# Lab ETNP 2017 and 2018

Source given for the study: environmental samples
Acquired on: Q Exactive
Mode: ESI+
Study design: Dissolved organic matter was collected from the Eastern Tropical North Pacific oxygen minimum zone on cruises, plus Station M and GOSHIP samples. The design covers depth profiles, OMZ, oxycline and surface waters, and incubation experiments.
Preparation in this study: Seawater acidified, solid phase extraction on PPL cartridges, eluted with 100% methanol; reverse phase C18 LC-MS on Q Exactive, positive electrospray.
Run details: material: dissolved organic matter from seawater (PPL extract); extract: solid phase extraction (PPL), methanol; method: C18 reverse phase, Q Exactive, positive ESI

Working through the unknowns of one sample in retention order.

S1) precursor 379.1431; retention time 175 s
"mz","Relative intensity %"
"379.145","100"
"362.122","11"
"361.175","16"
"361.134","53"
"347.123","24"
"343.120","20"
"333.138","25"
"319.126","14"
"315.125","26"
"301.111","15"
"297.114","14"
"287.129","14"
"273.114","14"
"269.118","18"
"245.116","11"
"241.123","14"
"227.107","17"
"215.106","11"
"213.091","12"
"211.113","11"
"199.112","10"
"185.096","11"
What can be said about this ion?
Neutral losses: CH2O2 to 333.138. No confident formula. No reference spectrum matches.

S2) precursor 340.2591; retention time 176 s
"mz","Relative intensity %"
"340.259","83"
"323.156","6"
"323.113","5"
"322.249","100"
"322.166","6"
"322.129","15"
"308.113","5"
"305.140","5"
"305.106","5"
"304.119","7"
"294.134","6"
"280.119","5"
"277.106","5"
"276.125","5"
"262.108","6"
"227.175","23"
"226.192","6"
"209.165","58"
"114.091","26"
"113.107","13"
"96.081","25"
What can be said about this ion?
Neutral losses: H2O to 322.249. [M+H]+ of C18H33N3O3; best candidate, uncertain: O=C1CCCCCNC(=O)CCCCCNC(=O)CCCCCN1. Class: Lactams.
Candidates, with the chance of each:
O=C1CCCCCNC(=O)CCCCCNC(=O)CCCCCN1 as [M+H]+: 0.67
6-[6-(6-aminohexanoylamino)hexanoylamino]hexanoic acid, NCCCCCC(=O)NCCCCCC(=O)NCCCCCC(=O)O as [M+H-H2O]+: 0.03
none of these: 0.30

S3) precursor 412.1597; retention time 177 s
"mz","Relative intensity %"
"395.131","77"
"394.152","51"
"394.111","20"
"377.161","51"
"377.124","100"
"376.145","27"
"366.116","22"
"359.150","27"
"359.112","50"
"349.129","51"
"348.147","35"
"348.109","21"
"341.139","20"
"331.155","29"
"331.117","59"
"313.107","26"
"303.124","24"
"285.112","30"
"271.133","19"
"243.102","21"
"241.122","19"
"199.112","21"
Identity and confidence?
Neutral losses: H2O + NH3 to 377.124. No confident formula. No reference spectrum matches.

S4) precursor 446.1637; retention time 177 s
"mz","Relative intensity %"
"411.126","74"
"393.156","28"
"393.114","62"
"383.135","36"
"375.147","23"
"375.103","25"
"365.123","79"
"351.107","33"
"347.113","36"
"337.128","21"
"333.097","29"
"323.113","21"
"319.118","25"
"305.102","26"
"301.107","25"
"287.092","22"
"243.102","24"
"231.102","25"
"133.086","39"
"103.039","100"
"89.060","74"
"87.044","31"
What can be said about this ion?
Neutral losses: H2O + NH3 to 411.126. Ion C19H28NO11+, likely [M+NH4]+ of C19H24O11; structure open.

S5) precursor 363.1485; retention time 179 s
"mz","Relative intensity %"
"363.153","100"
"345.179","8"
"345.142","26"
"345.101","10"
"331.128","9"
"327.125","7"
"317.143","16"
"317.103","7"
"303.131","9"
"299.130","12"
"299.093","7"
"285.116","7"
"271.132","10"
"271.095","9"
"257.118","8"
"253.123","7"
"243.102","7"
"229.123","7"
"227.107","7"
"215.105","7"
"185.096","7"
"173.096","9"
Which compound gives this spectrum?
Likely calcium adduct ion: CaC15H30NO4Cl+.

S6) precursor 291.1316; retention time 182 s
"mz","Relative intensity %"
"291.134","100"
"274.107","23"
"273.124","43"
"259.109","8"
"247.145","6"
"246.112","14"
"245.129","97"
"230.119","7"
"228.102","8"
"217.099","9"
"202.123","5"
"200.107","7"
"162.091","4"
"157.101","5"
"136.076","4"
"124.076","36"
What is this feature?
Fragments: 274.107 C15H16NO4+, 273.124 C15H17N2O3+, 246.112 C14H16NO3+, 245.129 C14H17N2O2+, 228.102 C14H14NO2+, 124.076 C7H10NO+. Ion C15H19N2O4+, likely [M+H]+ of C15H18N2O4; structure open.

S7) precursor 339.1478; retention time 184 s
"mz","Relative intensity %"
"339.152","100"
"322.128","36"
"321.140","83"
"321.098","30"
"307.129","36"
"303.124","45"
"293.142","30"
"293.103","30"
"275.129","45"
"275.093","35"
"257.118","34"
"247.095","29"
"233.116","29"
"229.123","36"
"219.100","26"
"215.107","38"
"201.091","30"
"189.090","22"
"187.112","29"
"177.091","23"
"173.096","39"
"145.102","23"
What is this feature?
Neutral losses: CH2O2 to 293.142. Low-mass fragments fit 145.102 C11H13+. No confident formula. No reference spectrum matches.

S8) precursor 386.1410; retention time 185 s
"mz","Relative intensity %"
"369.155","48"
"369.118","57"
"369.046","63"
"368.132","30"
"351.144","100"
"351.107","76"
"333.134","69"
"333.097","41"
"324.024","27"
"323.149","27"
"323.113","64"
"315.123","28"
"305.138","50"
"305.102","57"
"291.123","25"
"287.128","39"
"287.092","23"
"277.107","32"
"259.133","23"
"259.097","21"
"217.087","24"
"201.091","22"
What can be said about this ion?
Reads as metal adduct ion. This scan alone may not settle the call.

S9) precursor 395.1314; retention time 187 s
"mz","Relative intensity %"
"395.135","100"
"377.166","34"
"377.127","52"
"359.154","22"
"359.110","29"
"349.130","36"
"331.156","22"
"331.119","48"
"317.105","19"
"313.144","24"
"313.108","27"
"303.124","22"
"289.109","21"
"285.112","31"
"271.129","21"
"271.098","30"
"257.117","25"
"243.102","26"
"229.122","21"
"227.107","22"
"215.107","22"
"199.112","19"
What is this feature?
Likely calcium adduct ion: CaC17H27N2O4S+.

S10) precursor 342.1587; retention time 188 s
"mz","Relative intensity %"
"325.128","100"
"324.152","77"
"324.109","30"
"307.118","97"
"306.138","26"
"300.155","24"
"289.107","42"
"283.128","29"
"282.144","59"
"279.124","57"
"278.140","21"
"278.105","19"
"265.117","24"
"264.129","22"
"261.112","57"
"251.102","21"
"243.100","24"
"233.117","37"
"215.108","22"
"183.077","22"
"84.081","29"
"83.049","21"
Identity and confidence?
Likely calcium adduct ion: CaC16H27N2O2Na+.

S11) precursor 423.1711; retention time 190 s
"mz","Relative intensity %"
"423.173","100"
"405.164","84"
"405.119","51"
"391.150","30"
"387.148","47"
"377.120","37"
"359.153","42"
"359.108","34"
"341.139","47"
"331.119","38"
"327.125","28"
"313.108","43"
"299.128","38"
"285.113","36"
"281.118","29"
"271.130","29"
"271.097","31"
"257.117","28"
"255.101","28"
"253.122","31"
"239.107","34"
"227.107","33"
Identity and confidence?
Reads as metal adduct ion.

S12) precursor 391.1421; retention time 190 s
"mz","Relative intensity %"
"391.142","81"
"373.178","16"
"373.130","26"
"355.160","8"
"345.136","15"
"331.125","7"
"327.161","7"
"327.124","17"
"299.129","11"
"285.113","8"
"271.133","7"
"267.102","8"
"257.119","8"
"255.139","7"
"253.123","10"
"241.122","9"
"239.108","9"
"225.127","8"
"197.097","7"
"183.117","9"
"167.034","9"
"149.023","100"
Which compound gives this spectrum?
Neutral losses: CH2O2 to 345.136. Formula candidates: C19H24N2O5P+ (86% of fragment height); C20H24ClN2O4+ (86% of fragment height); C24H20N2NaO2+ (82% of fragment height). The first would be C19H23N2O5P as [M+H]+. Assuming C19H24N2O5P+: fragment formulas: 373.130 C19H22N2O4P+, 345.136 C18H22N2O3P+, 253.123 C17H17O2+. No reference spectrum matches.

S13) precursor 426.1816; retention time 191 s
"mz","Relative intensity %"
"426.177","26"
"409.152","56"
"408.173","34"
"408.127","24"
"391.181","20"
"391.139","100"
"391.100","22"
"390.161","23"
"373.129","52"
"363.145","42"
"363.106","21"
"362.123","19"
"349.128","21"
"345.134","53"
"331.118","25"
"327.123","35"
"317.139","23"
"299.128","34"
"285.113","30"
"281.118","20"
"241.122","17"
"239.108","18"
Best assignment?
Neutral losses: H2O to 408.173, 2 H2O to 390.161. No confident formula. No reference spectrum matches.

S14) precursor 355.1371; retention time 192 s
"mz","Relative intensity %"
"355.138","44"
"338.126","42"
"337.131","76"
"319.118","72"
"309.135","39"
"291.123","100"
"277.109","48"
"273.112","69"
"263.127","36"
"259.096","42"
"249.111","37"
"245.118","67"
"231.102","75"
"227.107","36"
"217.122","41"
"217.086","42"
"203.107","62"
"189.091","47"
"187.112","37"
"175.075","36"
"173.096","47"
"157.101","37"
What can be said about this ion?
Likely calcium adduct ion: CaC15H27N2O3S+.

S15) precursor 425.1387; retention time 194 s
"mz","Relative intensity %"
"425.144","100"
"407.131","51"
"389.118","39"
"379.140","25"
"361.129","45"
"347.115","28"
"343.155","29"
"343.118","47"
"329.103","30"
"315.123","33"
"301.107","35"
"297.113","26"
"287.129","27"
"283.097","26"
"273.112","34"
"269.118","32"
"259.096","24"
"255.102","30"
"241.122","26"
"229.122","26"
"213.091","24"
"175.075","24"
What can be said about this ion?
Likely calcium adduct ion: CaC15H31NO8S+.

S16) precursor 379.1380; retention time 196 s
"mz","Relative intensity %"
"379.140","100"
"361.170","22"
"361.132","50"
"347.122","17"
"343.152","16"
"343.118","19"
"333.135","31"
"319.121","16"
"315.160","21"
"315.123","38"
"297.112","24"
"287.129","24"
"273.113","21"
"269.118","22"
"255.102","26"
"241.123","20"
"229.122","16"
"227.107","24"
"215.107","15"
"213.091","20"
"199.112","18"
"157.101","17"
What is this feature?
Neutral losses: 2 H2O to 343.118, CH2O2 + H2O to 315.123. Ion formula C19H23O8+; adduct and structure open.

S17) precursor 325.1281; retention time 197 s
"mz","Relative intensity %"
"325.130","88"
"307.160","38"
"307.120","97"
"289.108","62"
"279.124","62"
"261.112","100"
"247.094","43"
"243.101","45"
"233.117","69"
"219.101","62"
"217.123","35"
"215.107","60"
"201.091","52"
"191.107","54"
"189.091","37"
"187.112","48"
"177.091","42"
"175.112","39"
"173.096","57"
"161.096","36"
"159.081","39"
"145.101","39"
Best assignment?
Neutral losses: 2 H2O to 289.108, CH2O2 to 279.124, CH2O2 + H2O to 261.112. Low-mass fragments fit 145.101 C11H13+. Formula candidates: C17H17N4O3+ (96% of fragment height). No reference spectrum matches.

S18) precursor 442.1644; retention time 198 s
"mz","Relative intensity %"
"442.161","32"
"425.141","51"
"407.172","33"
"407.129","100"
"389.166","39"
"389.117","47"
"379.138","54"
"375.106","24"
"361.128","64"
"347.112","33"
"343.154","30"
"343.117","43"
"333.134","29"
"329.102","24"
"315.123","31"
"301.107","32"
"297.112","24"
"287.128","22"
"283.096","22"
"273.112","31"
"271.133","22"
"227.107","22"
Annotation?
Neutral losses: H2O + NH3 to 407.129. Formula candidates: C22H29NNaO5S+ (96% of fragment height). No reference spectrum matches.

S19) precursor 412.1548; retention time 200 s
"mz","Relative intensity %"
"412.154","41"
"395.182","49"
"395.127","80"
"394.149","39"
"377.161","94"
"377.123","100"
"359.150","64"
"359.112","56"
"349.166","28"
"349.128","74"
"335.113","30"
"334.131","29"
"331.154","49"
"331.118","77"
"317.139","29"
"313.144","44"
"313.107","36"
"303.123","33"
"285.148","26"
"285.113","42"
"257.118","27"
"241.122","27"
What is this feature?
Likely calcium adduct ion: CaC14H32N2O7S+.

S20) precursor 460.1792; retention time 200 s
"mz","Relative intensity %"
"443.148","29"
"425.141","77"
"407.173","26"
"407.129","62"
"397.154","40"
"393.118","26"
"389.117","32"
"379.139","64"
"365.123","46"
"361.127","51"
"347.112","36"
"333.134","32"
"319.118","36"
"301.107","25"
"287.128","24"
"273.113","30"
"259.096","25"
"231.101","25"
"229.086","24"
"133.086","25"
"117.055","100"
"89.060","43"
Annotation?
Neutral losses: H2O + NH3 to 425.141. Fragment formulas: 379.139 C19H23O8+, 361.127 C19H21O7+, 117.055 C5H9O3+. Ion C20H30NO11+, likely [M+NH4]+ of C20H26O11; structure open.

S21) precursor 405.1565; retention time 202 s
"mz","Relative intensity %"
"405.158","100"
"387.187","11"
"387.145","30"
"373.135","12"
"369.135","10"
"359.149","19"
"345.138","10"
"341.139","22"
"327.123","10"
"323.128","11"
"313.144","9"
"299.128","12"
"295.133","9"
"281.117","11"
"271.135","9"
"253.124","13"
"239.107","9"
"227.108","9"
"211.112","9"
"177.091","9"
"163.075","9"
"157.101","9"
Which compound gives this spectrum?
Neutral losses: H2O to 387.145, 2 H2O to 369.135, CH2O2 + H2O to 341.139. Low-mass fragments fit 157.101 C12H13+. No confident formula. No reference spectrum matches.

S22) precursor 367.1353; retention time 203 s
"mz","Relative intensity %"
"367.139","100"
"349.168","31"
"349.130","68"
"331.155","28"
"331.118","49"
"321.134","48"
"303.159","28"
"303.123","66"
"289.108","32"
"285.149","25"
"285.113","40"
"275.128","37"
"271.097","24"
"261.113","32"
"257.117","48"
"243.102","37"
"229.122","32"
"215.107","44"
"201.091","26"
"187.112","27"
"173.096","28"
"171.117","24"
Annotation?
Likely calcium adduct ion: CaC16H27N2O3S+.
